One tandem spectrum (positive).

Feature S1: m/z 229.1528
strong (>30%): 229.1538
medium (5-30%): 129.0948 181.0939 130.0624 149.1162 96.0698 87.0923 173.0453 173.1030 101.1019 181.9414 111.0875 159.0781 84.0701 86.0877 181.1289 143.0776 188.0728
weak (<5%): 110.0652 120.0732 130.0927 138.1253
Best ion formula, uncertain: C11H21N2O3+. A better scan would help confirm this. Elutes at 1.7 min.

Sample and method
Study organism: Homo sapiens
Instrument: maXis
Method: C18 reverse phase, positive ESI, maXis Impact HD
Strain: Acinetobacter radioresistens SK82
Setting: aerobic
Extract: SPE, 100% methanol elution
Material: culture supernatant
Medium: tryptic soy broth
Data set: HMP cultures full set
